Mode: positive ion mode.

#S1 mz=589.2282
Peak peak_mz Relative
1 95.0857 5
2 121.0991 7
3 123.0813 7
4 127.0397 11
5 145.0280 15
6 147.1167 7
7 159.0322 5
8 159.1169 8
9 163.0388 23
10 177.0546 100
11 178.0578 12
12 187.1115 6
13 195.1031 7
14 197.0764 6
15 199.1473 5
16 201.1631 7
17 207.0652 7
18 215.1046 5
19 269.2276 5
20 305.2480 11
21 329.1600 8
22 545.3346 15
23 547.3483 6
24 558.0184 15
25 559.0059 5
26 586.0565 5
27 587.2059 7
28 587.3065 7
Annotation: Best ion formula, uncertain: C30H37O12+. (p = 0.80). RT 4.8 min.
Fragment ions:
329.1600 C16H25O7+
207.0652 C11H11O4+
201.1631 C15H21+
199.1473 C15H19+
187.1115 C13H15O+
177.0546 C10H9O3+
163.0388 C9H7O3+
159.1169 C12H15+
147.1167 C11H15+
145.0280 C9H5O2+
127.0397 C6H7O3+
95.0857 C7H11+

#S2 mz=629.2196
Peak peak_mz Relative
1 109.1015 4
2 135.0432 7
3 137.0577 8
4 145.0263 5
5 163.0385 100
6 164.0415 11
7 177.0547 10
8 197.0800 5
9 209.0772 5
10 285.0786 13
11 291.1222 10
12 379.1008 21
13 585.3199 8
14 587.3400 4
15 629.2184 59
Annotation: Best ion formula, uncertain: C30H38NaO13+. (p = 0.55). RT 4.9 min.
Fragment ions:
629.2184 C30H38NaO13+ (precursor)
291.1222 C16H19O5+
209.0772 C9H14NaO4+
197.0800 C10H13O4+
177.0547 C10H9O3+
163.0385 C9H7O3+
145.0263 C7H6NaO2+
137.0577 C6H10NaO2+
135.0432 C8H7O2+
109.1015 C8H13+

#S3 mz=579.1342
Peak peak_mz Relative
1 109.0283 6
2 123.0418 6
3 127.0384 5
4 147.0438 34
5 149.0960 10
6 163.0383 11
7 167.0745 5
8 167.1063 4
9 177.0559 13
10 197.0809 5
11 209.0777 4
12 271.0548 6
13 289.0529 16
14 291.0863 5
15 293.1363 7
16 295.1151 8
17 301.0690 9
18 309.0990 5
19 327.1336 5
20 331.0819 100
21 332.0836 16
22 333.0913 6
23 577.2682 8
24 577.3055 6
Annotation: Ion C26H27O15+, likely [M+H]+ of C26H26O15; structure open. (p = 0.76). RT 4.9 min.
Fragment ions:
333.0913 C24H13O2+
331.0819 C17H15O7+
291.0863 C15H15O6+
197.0809 C10H13O4+
167.1063 C10H15O2+
163.0383 C9H7O3+
149.0960 C10H13O+
147.0438 C9H7O2+
127.0384 C6H7O3+
109.0283 C6H5O2+

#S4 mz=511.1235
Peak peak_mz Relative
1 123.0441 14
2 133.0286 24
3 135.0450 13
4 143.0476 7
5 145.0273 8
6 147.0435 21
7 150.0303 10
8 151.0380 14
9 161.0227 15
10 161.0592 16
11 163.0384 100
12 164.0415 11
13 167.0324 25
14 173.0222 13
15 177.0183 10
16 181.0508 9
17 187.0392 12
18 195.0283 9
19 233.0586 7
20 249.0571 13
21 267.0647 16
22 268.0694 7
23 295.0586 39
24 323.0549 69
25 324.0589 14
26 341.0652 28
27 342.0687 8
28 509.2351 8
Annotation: Ion C26H23O11+, likely [M+H]+ of C26H22O11; structure open. (p = 0.75). RT 4.9 min.
Fragment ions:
341.0652 C18H13O7+ loss of C8H10O4
323.0549 C18H11O6+ loss of C8H12O5
295.0586 C17H11O5+
267.0647 C16H11O4+
233.0586 C16H9O2+
195.0283 C9H7O5+
187.0392 C11H7O3+
177.0183 C9H5O4+
163.0384 C9H7O3+
161.0592 C10H9O2+
161.0227 C9H5O3+
151.0380 C8H7O3+
147.0435 C9H7O2+
145.0273 C9H5O2+
133.0286 C8H5O2+
123.0441 C7H7O2+

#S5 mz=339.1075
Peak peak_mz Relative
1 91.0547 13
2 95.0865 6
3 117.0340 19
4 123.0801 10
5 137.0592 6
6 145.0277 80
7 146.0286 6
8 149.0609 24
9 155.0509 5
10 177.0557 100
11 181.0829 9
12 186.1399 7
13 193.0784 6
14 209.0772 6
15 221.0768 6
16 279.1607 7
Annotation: Best ion formula, uncertain: C16H19O8+. The call may need more than this one scan. RT 4.9 min.

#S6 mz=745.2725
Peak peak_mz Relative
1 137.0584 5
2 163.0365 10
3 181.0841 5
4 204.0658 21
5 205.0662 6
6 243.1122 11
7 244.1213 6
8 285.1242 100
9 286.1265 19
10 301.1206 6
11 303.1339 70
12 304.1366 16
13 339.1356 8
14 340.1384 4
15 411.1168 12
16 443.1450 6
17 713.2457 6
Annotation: Ion C38H41N4O12+, likely [M+H]+ of C38H40N4O12; structure open. Class: Tetrapyrroles and derivatives. (p = 0.79). RT 5.1 min.
Possible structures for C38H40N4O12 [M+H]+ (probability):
COC(=O)C1C(=O)c2c([nH]c(Cc3[nH]c(C=O)c(C)c3CCOC(=O)CC(=O)O)c2C)C1c1[nH]c(C=C2NC(=O)C(C3CO3)=C2C)c(C)c1CCC(=O)O (in silico) 0.19
none of these 0.81
Fragment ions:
713.2457 C37H37N4O11+ loss of CH4O
443.1450 C22H23N2O8+
411.1168 C21H19N2O7+
340.1384 C16H22NO7+
303.1339 C16H19N2O4+
285.1242 C16H17N2O3+
243.1122 C14H15N2O2+
204.0658 C11H10NO3+

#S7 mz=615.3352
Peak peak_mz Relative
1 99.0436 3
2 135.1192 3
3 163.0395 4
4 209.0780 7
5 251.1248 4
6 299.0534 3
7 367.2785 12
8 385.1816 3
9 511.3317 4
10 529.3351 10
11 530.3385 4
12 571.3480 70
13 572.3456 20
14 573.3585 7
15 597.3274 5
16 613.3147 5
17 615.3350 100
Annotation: Best ion formula, uncertain: C29H52NaO12+. The call may need more than this one scan. RT 5.2 min.

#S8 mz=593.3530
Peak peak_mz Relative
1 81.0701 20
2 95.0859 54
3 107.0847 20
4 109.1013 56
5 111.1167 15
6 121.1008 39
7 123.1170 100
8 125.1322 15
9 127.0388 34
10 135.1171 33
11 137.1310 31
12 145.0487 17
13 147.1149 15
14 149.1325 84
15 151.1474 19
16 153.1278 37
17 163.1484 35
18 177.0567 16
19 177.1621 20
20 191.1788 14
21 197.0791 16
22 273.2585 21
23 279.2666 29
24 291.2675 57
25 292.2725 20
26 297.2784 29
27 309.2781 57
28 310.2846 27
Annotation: Best ion formula, uncertain: C29H53O12+. (p = 0.59). RT 5.2 min.
Fragment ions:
309.2781 C20H37O2+
297.2784 C19H37O2+
291.2675 C20H35O+
273.2585 C20H33+
191.1788 C14H23+
163.1484 C12H19+
153.1278 C10H17O+
151.1474 C11H19+
149.1325 C11H17+
145.0487 C6H9O4+
135.1171 C10H15+
127.0388 C6H7O3+
125.1322 C9H17+
123.1170 C9H15+
121.1008 C9H13+
111.1167 C8H15+
109.1013 C8H13+
107.0847 C8H11+
95.0859 C7H11+
81.0701 C6H9+

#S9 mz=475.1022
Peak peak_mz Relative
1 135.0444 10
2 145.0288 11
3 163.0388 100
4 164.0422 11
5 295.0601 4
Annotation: Ion C26H19O9+, likely [M+H]+ of C26H18O9; structure open. (p = 0.71). RT 5.2 min.
Fragment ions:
295.0601 C17H11O5+ loss of C9H8O4
163.0388 C9H7O3+
145.0288 C9H5O2+
135.0444 C8H7O2+

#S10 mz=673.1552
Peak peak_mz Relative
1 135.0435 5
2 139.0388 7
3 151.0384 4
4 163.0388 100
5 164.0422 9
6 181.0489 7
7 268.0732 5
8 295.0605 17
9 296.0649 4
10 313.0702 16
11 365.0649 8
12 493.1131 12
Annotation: Ion C35H29O14+, likely [M+H]+ of C35H28O14; structure open. A better scan would help confirm this. (p = 0.82). RT 5.3 min.
Fragment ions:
493.1131 C26H21O10+ loss of C9H8O4
365.0649 C20H13O7+
313.0702 C17H13O6+
295.0605 C17H11O5+
181.0489 C9H9O4+
163.0388 C9H7O3+
151.0384 C8H7O3+
139.0388 C7H7O3+
135.0435 C8H7O2+

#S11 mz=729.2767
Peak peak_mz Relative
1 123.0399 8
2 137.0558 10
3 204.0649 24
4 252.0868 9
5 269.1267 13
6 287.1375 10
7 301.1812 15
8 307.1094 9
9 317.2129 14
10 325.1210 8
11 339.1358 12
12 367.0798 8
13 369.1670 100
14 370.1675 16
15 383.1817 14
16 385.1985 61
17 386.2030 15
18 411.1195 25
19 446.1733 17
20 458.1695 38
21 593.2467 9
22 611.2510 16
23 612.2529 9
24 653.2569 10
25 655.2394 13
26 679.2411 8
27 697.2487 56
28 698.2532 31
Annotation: [M+H]+ of C38H40N4O11; a weak lead is Sao-PxB, C=CC1=C(C)C(=Cc2[nH]c(C3c4[nH]c(Cc5[nH]c(C=O)c(C)c5CCOC(=O)CC(=O)O)c(C)c4C(=O)C3C(=O)OC)c(CCC(=O)O)c2C)NC1=O or something close to it. Class: Tetrapyrroles and derivatives. (p = 0.58). RT 5.6 min.
Possible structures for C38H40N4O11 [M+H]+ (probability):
Sao-PxB, C=CC1=C(C)C(=Cc2[nH]c(C3c4[nH]c(Cc5[nH]c(C=O)c(C)c5CCOC(=O)CC(=O)O)c(C)c4C(=O)C3C(=O)OC)c(CCC(=O)O)c2C)NC1=O 0.45
none of these 0.55
Fragment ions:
697.2487 C37H37N4O10+ loss of CH4O
679.2411 C37H35N4O9+ loss of CH6O2
655.2394 C35H35N4O9+ loss of C3H6O2
458.1695 C26H24N3O5+
411.1195 C21H19N2O7+
385.1985 C21H27N3O4+•
383.1817 C18H27N2O7+
369.1670 C20H23N3O4+•
367.0798 C20H15O7+
339.1358 C22H17N3O+•
325.1210 C23H17O2+
317.2129 C23H27N+•
307.1094 C6H19N4O10+
301.1812 C22H23N+•
287.1375 C16H19N2O3+
252.0868 C12H14NO5+
204.0649 C11H10NO3+
137.0558 C3H9N2O4+
123.0399 C2H7N2O4+

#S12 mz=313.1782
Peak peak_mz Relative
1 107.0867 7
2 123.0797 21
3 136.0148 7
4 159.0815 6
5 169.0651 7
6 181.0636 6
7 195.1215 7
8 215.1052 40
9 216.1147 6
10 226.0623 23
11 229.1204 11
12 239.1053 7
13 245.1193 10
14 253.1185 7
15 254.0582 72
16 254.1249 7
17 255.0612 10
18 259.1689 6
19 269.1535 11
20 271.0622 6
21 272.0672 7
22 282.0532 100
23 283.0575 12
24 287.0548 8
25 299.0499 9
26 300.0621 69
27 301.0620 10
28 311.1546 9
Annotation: Best ion formula, uncertain: C20H25O3+. Another ion of the same compound would help confirm this. Some main peaks are unassigned, so the spectrum may be mixed. RT 5.7 min.

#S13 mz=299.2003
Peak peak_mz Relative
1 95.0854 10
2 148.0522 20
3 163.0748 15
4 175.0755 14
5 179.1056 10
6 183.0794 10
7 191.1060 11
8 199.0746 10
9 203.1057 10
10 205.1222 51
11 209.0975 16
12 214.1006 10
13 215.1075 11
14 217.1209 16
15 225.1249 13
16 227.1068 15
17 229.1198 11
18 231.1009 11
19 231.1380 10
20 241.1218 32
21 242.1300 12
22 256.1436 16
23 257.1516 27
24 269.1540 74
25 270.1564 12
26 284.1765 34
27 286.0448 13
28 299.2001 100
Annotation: Ion C20H27O2+, likely [M+H]+ of C20H26O2; structure open. (p = 0.71). RT 5.7 min.
Possible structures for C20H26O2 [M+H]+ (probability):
COc1c(C(C)C)cc2c(c1O)C1=C(CC2)C(C)(C)CC=C1 (in silico) 0.09
CC(C)c1c(O)ccc2c1C(=O)C=C1C(C)(C)CCCC12C 0.03
none of these 0.88
Fragment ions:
299.2001 C20H27O2+ (precursor)
284.1765 C19H24O2+•
269.1540 C18H21O2+ loss of C2H6
242.1300 C16H18O2+•
241.1218 C16H17O2+ loss of C4H10
231.1380 C15H19O2+ loss of C5H8
227.1068 C15H15O2+ loss of C5H12
205.1222 C13H17O2+ loss of C7H10
203.1057 C13H15O2+ loss of C7H12
199.0746 C13H11O2+ loss of C7H16
191.1060 C12H15O2+ loss of C8H12
183.0794 C13H11O+ loss of C7H16O
179.1056 C11H15O2+ loss of C9H12
175.0755 C11H11O2+ loss of C9H16
163.0748 C10H11O2+ loss of C10H16
148.0522 C9H8O2+•
95.0854 C7H11+

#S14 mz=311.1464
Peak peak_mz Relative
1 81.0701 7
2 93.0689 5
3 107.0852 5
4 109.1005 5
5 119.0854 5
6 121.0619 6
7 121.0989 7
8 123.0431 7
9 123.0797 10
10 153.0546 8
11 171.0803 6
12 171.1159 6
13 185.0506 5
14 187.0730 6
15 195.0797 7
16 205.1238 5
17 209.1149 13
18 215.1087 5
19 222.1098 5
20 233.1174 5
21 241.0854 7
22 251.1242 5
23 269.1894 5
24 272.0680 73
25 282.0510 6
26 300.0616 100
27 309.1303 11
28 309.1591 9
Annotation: Best ion formula, uncertain: C14H24NaO6+. The call may need more than this one scan. Some main peaks are unassigned, so the spectrum may be mixed. RT 5.9 min.

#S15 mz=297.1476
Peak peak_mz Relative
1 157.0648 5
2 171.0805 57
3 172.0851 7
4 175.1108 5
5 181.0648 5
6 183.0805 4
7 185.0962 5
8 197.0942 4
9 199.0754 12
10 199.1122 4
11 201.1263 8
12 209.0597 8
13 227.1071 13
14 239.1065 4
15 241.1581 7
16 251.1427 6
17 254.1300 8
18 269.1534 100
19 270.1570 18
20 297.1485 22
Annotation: Ion C19H21O3+, likely [M+H]+ of C19H20O3; structure open. (p = 0.83). RT 6.4 min.
Possible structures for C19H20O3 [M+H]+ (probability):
CC1=COC2c3ccc4c(c3C(=O)C(=O)C12)CCCC4(C)C 0.26
CC1(C)CCCc2c1ccc1c3c(c(=O)oc(=O)c21)CCC3 (in silico) 0.04
none of these 0.70
Fragment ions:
297.1485 C19H21O3+ (precursor)
269.1534 C18H21O2+ loss of CO
251.1427 C18H19O+ loss of CH2O2
241.1581 C17H21O+ loss of C2O2
239.1065 C16H15O2+ loss of C3H6O
227.1071 C15H15O2+ loss of C4H6O
209.0597 C14H9O2+ loss of C5H12O
201.1263 C14H17O+ loss of C5H4O2
199.1122 C14H15O+ loss of C5H6O2
199.0754 C13H11O2+ loss of C6H10O
185.0962 C13H13O+ loss of C6H8O2
183.0805 C13H11O+ loss of C6H10O2
181.0648 C13H9O+ loss of C6H12O2
175.1108 C12H15O+ loss of C7H6O2
171.0805 C12H11O+ loss of C7H10O2
157.0648 C11H9O+ loss of C8H12O2

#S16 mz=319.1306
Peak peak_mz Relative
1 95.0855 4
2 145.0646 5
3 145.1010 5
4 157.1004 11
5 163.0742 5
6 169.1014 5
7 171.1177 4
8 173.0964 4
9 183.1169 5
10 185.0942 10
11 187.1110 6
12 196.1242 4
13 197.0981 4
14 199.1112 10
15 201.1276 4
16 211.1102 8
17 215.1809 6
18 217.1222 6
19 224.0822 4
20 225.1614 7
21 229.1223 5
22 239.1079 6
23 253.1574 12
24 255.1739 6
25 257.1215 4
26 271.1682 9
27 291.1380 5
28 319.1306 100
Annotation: Composition C19H20NaO3+; not identified further. Another ion of the same compound would help confirm this. (p = 0.96). RT 6.4 min.
Fragment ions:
319.1306 C19H20NaO3+ (precursor)
229.1223 C15H17O2+ loss of C4H3NaO
224.0822 C15H12O2+•
217.1222 C14H17O2+ loss of C5H3NaO
201.1276 C14H17O+ loss of C5H3NaO2
199.1112 C14H15O+ loss of C5H5NaO2
196.1242 C15H16+•
187.1110 C13H15O+ loss of C6H5NaO2
185.0942 C11H14NaO+ loss of C8H6O2
183.1169 C14H15+ loss of C5H5NaO3
173.0964 C12H13O+ loss of C7H7NaO2
169.1014 C13H13+ loss of C6H7NaO3
163.0742 C10H11O2+ loss of C9H9NaO
157.1004 C12H13+ loss of C7H7NaO3
145.1010 C11H13+ loss of C8H7NaO3
145.0646 C10H9O+ loss of C9H11NaO2
95.0855 C7H11+

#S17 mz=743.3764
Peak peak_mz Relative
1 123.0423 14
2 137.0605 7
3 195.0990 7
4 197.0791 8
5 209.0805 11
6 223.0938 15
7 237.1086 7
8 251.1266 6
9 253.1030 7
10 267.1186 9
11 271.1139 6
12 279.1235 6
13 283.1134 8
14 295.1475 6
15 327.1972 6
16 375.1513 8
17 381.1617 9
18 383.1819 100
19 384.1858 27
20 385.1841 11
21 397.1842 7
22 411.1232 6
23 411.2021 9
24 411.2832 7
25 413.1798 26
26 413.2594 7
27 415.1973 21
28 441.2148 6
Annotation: Best ion formula, uncertain: C42H56NaO10+. (p = 0.58). RT 6.5 min.
Fragment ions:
415.1973 C20H31O9+
413.1798 C20H29O9+
411.2021 C21H31O8+
383.1819 C21H28NaO5+
295.1475 C23H19+
279.1235 C15H19O5+
271.1139 C11H20NaO6+
251.1266 C14H19O4+
237.1086 C11H18NaO4+
223.0938 C10H16NaO4+
209.0805 C11H13O4+
197.0791 C8H14NaO4+
195.0990 C9H16NaO3+
137.0605 C8H9O2+
123.0423 C5H8NaO2+

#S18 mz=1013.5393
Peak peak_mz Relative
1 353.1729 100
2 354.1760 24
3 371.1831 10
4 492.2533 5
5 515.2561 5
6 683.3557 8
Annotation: Best ion formula, uncertain: C48H87O18P2+. Another ion of the same compound would help confirm this. (p = 0.50). RT 6.5 min.
Fragment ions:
683.3557 C35H56O11P+
371.1831 C15H32O8P+

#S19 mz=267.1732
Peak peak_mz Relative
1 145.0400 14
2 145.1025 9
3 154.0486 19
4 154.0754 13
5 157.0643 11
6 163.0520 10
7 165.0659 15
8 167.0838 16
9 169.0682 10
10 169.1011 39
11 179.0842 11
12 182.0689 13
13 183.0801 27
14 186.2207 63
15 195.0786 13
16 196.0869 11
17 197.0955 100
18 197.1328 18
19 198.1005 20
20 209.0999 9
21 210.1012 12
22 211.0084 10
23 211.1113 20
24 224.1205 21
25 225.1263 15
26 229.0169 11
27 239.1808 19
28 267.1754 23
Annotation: Precursor loses C3H6 to 225.1263, C4H8 to 211.1113. Low-mass fragments fit 169.1011 C13H13+. RT 6.7 min.

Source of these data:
Source given for the study: food metagenome
Mass spectrometer: maXis
Preparation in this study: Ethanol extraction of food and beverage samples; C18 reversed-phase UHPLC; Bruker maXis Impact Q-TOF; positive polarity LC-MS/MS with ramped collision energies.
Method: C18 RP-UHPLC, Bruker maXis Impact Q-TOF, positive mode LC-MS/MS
Material: food and beverage
Extract: ethanol
Data set: Global Foodomics dataset 3500
